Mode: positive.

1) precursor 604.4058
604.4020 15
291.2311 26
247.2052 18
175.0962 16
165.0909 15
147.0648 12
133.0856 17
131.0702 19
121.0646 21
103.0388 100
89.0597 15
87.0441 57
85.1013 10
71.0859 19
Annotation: Tentatively CCCCCCCCCc1ccc(OCCOCCOCCOCCOCCOCCOCCOCC(=O)O)cc1 or a related isomer (C31H54O10, [M+NH4]+). RT = 507 s.
Possible structures for C31H54O10 [M+NH4]+ (probability): CCCCCCCCCc1ccc(OCCOCCOCCOCCOCCOCCOCCOCC(=O)O)cc1 0.22 | CCC(C)CCC(CC)c1ccc(OCCOCCOCCOCCOCCOCCOCCOCC(=O)O)cc1 0.05 | CCCCCCC(C)(C)c1ccc(OCCOCCOCCOCCOCCOCCOCCOCC(=O)O)cc1 (in silico) 0.03 | none of these 0.70
Assigned peaks: 71.0859 = C5H11+ | 85.1013 = C6H13+ | 87.0441 = C4H7O2+ | 89.0597 = C4H9O2+ | 103.0388 = C4H7O3+ | 121.0646 = C8H9O+ | 131.0702 = C6H11O3+ | 147.0648 = C6H11O4+ | 165.0909 = C10H13O2+ | 175.0962 = C8H15O4+ | 247.2052 = C17H27O+ | 291.2311 = C19H31O2+ | 604.4020 = precursor

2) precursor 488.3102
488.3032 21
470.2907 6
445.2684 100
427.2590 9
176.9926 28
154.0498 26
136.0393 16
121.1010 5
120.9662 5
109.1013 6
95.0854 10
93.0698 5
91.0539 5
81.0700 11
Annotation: Tentatively the lipid LPE O-18:1 (C23H48NO6P, [M+Na]+). Another ion of the same compound would help confirm this. RT = 510 s.
Assigned peaks: 81.0700 = C6H9+ | 91.0539 = C7H7+ | 93.0698 = C7H9+ | 95.0854 = C7H11+ | 109.1013 = C8H13+ | 136.0393 = C7H6NO2+ | 154.0498 = C7H8NO3+ | 176.9926 = C3H7NaO5P+ | 427.2590 = C21H41NaO5P+ (C2H7NO lost) | 445.2684 = C21H43NaO6P+ (C2H5N lost)

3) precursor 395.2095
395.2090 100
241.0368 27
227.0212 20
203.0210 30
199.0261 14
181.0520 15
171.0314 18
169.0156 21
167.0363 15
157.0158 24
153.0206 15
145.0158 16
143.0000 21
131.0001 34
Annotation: Likely metal adduct ion. RT = 550 s

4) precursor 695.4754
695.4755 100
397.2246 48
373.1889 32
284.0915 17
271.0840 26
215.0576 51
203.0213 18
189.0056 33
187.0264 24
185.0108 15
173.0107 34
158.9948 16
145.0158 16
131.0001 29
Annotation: Tentative formulas, best first: C38H68N2O7P+ 0.17. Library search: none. RT = 524 s

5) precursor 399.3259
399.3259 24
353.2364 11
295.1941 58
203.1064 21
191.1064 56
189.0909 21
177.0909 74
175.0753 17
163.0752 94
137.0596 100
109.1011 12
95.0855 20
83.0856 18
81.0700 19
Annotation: Likely formula C27H42O2 ([M+H]+, ion C27H43O2+). Likely class: Prenol lipids. RT = 503 s.
Possible structures for C27H42O2 [M+H]+ (probability): CC(C)=CCCC(C)=CCCC(C)CCCC1(C)CCc2cc(O)cc(C)c2O1 0.30 | none of these 0.70
Assigned peaks: 81.0700 = C6H9+ | 83.0856 = C6H11+ | 95.0855 = C7H11+ | 109.1011 = C8H13+ | 137.0596 = C8H9O2+ | 163.0752 = C10H11O2+ | 175.0753 = C11H11O2+ | 177.0909 = C11H13O2+ | 189.0909 = C12H13O2+ | 191.1064 = C12H15O2+ | 203.1064 = C13H15O2+ | 399.3259 = precursor

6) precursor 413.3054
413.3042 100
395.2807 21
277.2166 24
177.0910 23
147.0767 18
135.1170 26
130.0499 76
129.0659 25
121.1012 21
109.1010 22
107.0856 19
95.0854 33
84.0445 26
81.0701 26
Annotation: Best ion formula, uncertain: C27H41O3+. Another ion of the same compound would help confirm this. RT = 557 s.
Assigned peaks: 81.0701 = C6H9+ | 95.0854 = C7H11+ | 107.0856 = C8H11+ | 109.1010 = C8H13+ | 177.0910 = C11H13O2+ | 277.2166 = C18H29O2+ | 413.3042 = precursor

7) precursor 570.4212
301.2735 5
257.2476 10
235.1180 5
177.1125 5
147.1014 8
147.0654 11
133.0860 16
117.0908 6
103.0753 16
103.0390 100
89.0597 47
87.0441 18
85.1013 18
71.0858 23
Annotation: Tentatively CCCCCCCCCCCCOCCOCCOCCOCCOCCOCCOCCOCC(=O)O or a related isomer (C28H56O10, [M+NH4]+). Likely class: Carboxylic acids and derivatives. RT = 516 s.
Possible structures for C28H56O10 [M+NH4]+ (probability): CCCCCCCCCCCCOCCOCCOCCOCCOCCOCCOCCOCC(=O)O 0.34 | none of these 0.66
Assigned peaks: 71.0858 = C5H11+ | 85.1013 = C6H13+ | 87.0441 = C4H7O2+ | 89.0597 = C4H9O2+ | 103.0390 = C4H7O3+ | 103.0753 = C5H11O2+ | 117.0908 = C6H13O2+ | 147.0654 = C6H11O4+ | 147.1014 = C7H15O3+ | 177.1125 = C8H17O4+ | 235.1180 = C10H19O6+ | 257.2476 = C16H33O2+ | 301.2735 = C18H37O3+

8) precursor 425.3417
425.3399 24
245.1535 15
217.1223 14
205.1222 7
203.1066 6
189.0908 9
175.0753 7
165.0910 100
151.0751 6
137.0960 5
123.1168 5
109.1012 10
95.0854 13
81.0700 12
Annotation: Tentatively alpha-Tocotrienol, CC(C)=CCCC(C)=CCCC(C)=CCCC1(C)CCc2c(C)c(O)c(C)c(C)c2O1 or a related isomer (C29H44O2, [M+H]+). Likely class: Prenol lipids. RT = 520 s.
Possible structures for C29H44O2 [M+H]+ (probability): alpha-Tocotrienol, CC(C)=CCCC(C)=CCCC(C)=CCCC1(C)CCc2c(C)c(O)c(C)c(C)c2O1 0.35 | C=CC(=C(C)CCC=C(C)CCCC(C)C)C1(C)CCc2c(C)c(O)c(C)c(C)c2O1 0.07 | none of these 0.58
Assigned peaks: 81.0700 = C6H9+ | 95.0854 = C7H11+ | 109.1012 = C8H13+ | 137.0960 = C9H13O+ | 151.0751 = C9H11O2+ | 165.0910 = C10H13O2+ | 175.0753 = C11H11O2+ | 189.0908 = C12H13O2+ | 203.1066 = C13H15O2+ | 205.1222 = C13H17O2+ | 217.1223 = C14H17O2+ | 245.1535 = C16H21O2+ | 425.3399 = precursor

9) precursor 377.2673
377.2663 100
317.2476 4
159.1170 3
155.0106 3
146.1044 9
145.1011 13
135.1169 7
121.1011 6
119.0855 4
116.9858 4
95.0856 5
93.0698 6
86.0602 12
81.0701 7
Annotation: Best ion formula, uncertain: C23H37O4+. Another ion of the same compound would help confirm this. RT = 552 s.
Assigned peaks: 81.0701 = C6H9+ | 93.0698 = C7H9+ | 95.0856 = C7H11+ | 119.0855 = C9H11+ | 145.1011 = C11H13+ | 159.1170 = C12H15+ | 317.2476 = C21H33O2+ (C2H4O2 lost) | 377.2663 = precursor

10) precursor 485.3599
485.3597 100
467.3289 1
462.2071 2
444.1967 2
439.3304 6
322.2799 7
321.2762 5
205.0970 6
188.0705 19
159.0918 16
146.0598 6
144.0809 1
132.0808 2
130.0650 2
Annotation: Fragments with one fitting formula: 159.0918 C10H11N2+, 144.0809 C10H10N+, 132.0808 C9H10N+, 130.0650 C9H8N+. Possible markers: 159.0918 (tryptophan immonium). No confident formula. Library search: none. RT = 515 s

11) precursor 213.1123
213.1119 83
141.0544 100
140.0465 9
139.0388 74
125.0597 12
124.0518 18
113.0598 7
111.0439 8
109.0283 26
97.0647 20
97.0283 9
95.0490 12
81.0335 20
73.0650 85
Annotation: Likely formula C11H16O4 ([M+H]+, ion C11H17O4+). RT = 508 s.
Assigned peaks: 73.0650 = C4H9O+ | 81.0335 = C5H5O+ | 95.0490 = C6H7O+ | 97.0283 = C5H5O2+ | 97.0647 = C6H9O+ | 109.0283 = C6H5O2+ | 111.0439 = C6H7O2+ | 113.0598 = C6H9O2+ | 124.0518 = C7H8O2+• | 125.0597 = C7H9O2+ (C4H8O2 lost) | 139.0388 = C7H7O3+ (C4H10O lost) | 141.0544 = C7H9O3+ (C4H8O lost) | 213.1119 = precursor

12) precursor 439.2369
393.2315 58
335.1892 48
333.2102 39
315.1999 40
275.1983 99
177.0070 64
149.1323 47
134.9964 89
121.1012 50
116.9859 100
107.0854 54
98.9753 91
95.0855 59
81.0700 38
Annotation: Losses from the precursor: CH2O2 to 393.2315. Fragments with one fitting formula: 149.1323 C11H17+, 107.0854 C8H11+, 95.0855 C7H11+, 81.0700 C6H9+. No confident formula. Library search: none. RT = 537 s

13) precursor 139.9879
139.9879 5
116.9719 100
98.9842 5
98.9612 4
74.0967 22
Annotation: Likely inorganic or metal-containing ion. RT = 506 s

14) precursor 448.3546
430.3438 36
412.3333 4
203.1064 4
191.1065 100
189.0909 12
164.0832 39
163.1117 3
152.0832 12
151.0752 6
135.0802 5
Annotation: Losses from the precursor: H2O to 430.3438. Tentative formulas, best first: C26H46N3O3+ 0.59. Top candidate: [M+H]+ of C26H45N3O3. Assuming C26H46N3O3+: fragments: 430.3438 C26H44N3O2+, 191.1065 C12H15O2+, 189.0909 C12H13O2+, 151.0752 C9H11O2+, 135.0802 C9H11O+. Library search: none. RT = 545 s

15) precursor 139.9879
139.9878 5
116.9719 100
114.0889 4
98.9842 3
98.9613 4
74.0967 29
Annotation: Likely inorganic or metal-containing ion. RT = 544 s

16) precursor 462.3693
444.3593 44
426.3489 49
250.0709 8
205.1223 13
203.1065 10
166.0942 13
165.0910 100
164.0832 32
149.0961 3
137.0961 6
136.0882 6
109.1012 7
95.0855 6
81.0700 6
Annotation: Losses from the precursor: H2O to 444.3593, 2 H2O to 426.3489. Tentative formulas, best first: C27H48N3O3+ 0.88; C25H53NO4P+ 0.11. Top candidate: [M+H]+ of C27H47N3O3. Assuming C27H48N3O3+: fragments: 444.3593 C27H46N3O2+, 426.3489 C27H44N3O+, 205.1223 C13H17O2+, 203.1065 C13H15O2+, 165.0910 C10H13O2+, 137.0961 C9H13O+, 109.1012 C8H13+, 95.0855 C7H11+, 81.0700 C6H9+. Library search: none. RT = 517 s

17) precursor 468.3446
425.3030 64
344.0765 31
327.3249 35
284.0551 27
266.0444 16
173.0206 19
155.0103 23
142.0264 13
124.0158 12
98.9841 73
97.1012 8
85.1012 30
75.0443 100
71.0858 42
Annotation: Probably LPE O-18:0, C23H50NO6P, as [M+H]+. RT = 504 s.
Assigned peaks: 71.0858 = C5H11+ | 75.0443 = C3H7O2+ | 85.1012 = C6H13+ | 97.1012 = C7H13+ | 98.9841 = H4O4P+ | 124.0158 = C2H7NO3P+ | 142.0264 = C2H9NO4P+ | 155.0103 = C3H8O5P+ | 173.0206 = C3H10O6P+ | 327.3249 = C21H43O2+ | 425.3030 = C21H46O6P+ (C2H5N lost)

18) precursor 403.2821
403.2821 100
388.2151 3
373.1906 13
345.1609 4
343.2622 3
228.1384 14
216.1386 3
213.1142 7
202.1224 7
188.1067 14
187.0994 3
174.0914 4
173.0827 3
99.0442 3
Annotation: Composition C23H40NaO4+; not identified further. Another ion of the same compound would help confirm this. RT = 553 s

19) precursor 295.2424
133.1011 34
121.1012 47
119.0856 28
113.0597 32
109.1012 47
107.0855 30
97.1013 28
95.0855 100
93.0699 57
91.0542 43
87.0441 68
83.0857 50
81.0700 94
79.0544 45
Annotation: Fragments with one fitting formula: 119.0856 C9H11+, 109.1012 C8H13+, 107.0855 C8H11+, 97.1013 C7H13+, 95.0855 C7H11+, 93.0699 C7H9+, 91.0542 C7H7+, 87.0441 C4H7O2+, 83.0857 C6H11+, 81.0700 C6H9+, 79.0544 C6H7+. Possible markers: 91.0542 (benzyl or tropylium). No confident formula. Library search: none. RT = 544 s

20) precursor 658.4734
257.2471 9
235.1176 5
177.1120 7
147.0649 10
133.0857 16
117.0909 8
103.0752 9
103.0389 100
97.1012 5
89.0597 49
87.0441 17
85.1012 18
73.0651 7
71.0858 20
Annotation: Tentatively CCCCCCCCCCCCOCCOCCOCCOCCOCCOCCOCCOCCOCCOCC(=O)O or a related isomer (C32H64O12, [M+NH4]+). Likely class: Carboxylic acids and derivatives. RT = 512 s.
Possible structures for C32H64O12 [M+NH4]+ (probability): CCCCCCCCCCCCOCCOCCOCCOCCOCCOCCOCCOCCOCCOCC(=O)O 0.36 | none of these 0.64
Assigned peaks: 71.0858 = C5H11+ | 73.0651 = C4H9O+ | 85.1012 = C6H13+ | 87.0441 = C4H7O2+ | 89.0597 = C4H9O2+ | 97.1012 = C7H13+ | 103.0389 = C4H7O3+ | 103.0752 = C5H11O2+ | 117.0909 = C6H13O2+ | 147.0649 = C6H11O4+ | 177.1120 = C8H17O4+ | 235.1176 = C10H19O6+ | 257.2471 = C16H33O2+

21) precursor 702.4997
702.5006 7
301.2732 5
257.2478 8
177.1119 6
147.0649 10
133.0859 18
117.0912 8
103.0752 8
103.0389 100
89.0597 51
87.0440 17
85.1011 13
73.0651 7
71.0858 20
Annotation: Tentatively CCCCCCCCCCCCOCCOCCOCCOCCOCCOCCOCCOCCOCCOCCOCC(=O)O or a related isomer (C34H68O13, [M+NH4]+). RT = 511 s.
Possible structures for C34H68O13 [M+NH4]+ (probability): CCCCCCCCCCCCOCCOCCOCCOCCOCCOCCOCCOCCOCCOCCOCC(=O)O 0.33 | none of these 0.67
Assigned peaks: 71.0858 = C5H11+ | 73.0651 = C4H9O+ | 85.1011 = C6H13+ | 87.0440 = C4H7O2+ | 89.0597 = C4H9O2+ | 103.0389 = C4H7O3+ | 103.0752 = C5H11O2+ | 117.0912 = C6H13O2+ | 147.0649 = C6H11O4+ | 177.1119 = C8H17O4+ | 257.2478 = C16H33O2+ | 301.2732 = C18H37O3+ | 702.5006 = precursor

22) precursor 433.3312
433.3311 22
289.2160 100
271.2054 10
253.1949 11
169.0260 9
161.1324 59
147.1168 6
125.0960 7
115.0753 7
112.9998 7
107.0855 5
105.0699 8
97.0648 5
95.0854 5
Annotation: Likely Chlorogenin, CC1CCC2(OC1)OC1CC3C4CC(O)C5CC(O)CCC5(C)C4CCC3(C)C1C2C or a close isomer (C27H44O4, [M+H]+). Likely class: Prenol lipids. RT = 501 s.
Possible structures for C27H44O4 [M+H]+ (probability): Gitogenin, CC1CCC2(OC1)OC1CC3C4CCC5CC(O)C(O)CC5(C)C4CCC3(C)C1C2C 0.19 | CC1CCC2(OC1)OC1CC3C4CCC5C(O)C(O)CCC5(C)C4CCC3(C)C1C2C 0.11 | Chlorogenin, CC1CCC2(OC1)OC1CC3C4CC(O)C5CC(O)CCC5(C)C4CCC3(C)C1C2C 0.07 | 5beta-spirostan-1beta,3alpha-diol, CC1CCC2(OC1)OC1CC3C4CCC5CC(O)CC(O)C5(C)C4CCC3(C)C1C2C 0.06 | CC1CCC2(OC1)OC1CC3C4CC(O)C5CCC(O)CC5(C)C4CCC3(C)C1C2C 0.05 | none of these 0.52
Assigned peaks: 95.0854 = C7H11+ | 97.0648 = C6H9O+ | 105.0699 = C8H9+ | 107.0855 = C8H11+ | 115.0753 = C6H11O2+ | 125.0960 = C8H13O+ | 147.1168 = C11H15+ | 161.1324 = C12H17+ | 271.2054 = C19H27O+ | 289.2160 = C19H29O2+ | 433.3311 = precursor

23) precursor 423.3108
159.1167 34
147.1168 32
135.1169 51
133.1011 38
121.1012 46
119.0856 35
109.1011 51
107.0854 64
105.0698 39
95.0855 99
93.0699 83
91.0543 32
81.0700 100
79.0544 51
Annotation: Best ion formula, uncertain: C25H43O5+. RT = 558 s.
Assigned peaks: 79.0544 = C6H7+ | 81.0700 = C6H9+ | 91.0543 = C7H7+ | 93.0699 = C7H9+ | 95.0855 = C7H11+ | 105.0698 = C8H9+ | 107.0854 = C8H11+ | 109.1011 = C8H13+ | 119.0856 = C9H11+ | 147.1168 = C11H15+ | 159.1167 = C12H15+

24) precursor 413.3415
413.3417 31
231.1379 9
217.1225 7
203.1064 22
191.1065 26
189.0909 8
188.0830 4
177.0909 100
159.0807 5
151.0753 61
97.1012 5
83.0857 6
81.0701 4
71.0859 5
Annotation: Composition C28H45O2+; not identified further. Likely class: Prenol lipids. A better scan would help confirm this. RT = 532 s.
Assigned peaks: 71.0859 = C5H11+ | 81.0701 = C6H9+ | 83.0857 = C6H11+ | 97.1012 = C7H13+ | 151.0753 = C9H11O2+ | 159.0807 = C11H11O+ | 177.0909 = C11H13O2+ | 189.0909 = C12H13O2+ | 191.1065 = C12H15O2+ | 203.1064 = C13H15O2+ | 217.1225 = C14H17O2+ | 231.1379 = C15H19O2+ | 413.3417 = precursor

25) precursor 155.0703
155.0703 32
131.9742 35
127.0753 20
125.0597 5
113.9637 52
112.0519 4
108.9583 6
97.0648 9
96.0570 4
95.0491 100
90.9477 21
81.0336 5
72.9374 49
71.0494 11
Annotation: Composition C8H11O3+; not identified further. RT = 557 s

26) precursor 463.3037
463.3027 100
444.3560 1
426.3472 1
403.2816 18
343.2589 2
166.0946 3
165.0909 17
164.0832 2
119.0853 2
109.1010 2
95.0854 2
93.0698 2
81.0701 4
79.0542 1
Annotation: Losses from the precursor: C2H4O2 to 403.2816. Fragments with one fitting formula: 119.0853 C9H11+, 109.1010 C8H13+, 95.0854 C7H11+, 93.0698 C7H9+, 81.0701 C6H9+, 79.0542 C6H7+. No confident formula. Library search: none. RT = 552 s

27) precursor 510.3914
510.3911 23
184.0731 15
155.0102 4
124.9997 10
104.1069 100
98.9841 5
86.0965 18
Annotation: Probably LPC O-18:0, C26H56NO6P, as [M+H]+. RT = 515 s.
Assigned peaks: 86.0965 = C5H12N+ | 98.9841 = H4O4P+ | 104.1069 = C5H14NO+ | 124.9997 = C2H6O4P+ | 184.0731 = C5H15NO4P+ | 510.3911 = precursor

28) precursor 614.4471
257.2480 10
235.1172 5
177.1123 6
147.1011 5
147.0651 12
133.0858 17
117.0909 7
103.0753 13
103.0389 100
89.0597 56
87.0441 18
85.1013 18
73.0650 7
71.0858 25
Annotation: Tentatively CCCCCCCCCCCCOCCOCCOCCOCCOCCOCCOCCOCCOCC(=O)O or a related isomer (C30H60O11, [M+NH4]+). RT = 515 s.
Possible structures for C30H60O11 [M+NH4]+ (probability): CCCCCCCCCCCCOCCOCCOCCOCCOCCOCCOCCOCCOCC(=O)O 0.39 | none of these 0.61
Assigned peaks: 71.0858 = C5H11+ | 73.0650 = C4H9O+ | 85.1013 = C6H13+ | 87.0441 = C4H7O2+ | 89.0597 = C4H9O2+ | 103.0389 = C4H7O3+ | 103.0753 = C5H11O2+ | 117.0909 = C6H13O2+ | 147.0651 = C6H11O4+ | 147.1011 = C7H15O3+ | 177.1123 = C8H17O4+ | 235.1172 = C10H19O6+ | 257.2480 = C16H33O2+

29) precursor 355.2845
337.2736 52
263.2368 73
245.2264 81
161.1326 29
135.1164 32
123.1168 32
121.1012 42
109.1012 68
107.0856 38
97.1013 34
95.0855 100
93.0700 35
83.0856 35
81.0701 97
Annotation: Likely formula C21H38O4 ([M+H]+, ion C21H39O4+). RT = 552 s.
Assigned peaks: 81.0701 = C6H9+ | 83.0856 = C6H11+ | 93.0700 = C7H9+ | 95.0855 = C7H11+ | 97.1013 = C7H13+ | 107.0856 = C8H11+ | 109.1012 = C8H13+ | 161.1326 = C12H17+ | 245.2264 = C18H29+ | 263.2368 = C18H31O+ (C3H8O3 lost) | 337.2736 = C21H37O3+ (H2O lost)

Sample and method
The study covers: Homo sapiens, Solanum lycopersicum
MS platform: Q Exactive
Preparation in this study: Extraction in 70/30 MeOH/water, Oasis HLB SPE, resuspended with amitriptyline internal standard. UHPLC Kinetex C18 or C18 polar column, water/acetonitrile with formic acid, Q Exactive positive mode, data-dependent MS2.
This injection: group: mixture percent fecal 1_fecal 2_tomato_serum: 100_0_0_0; method: C18 chromatography, positive mode, Q Exactive; material: human fecal extract; extract: 70/30 methanol/water, SPE
Data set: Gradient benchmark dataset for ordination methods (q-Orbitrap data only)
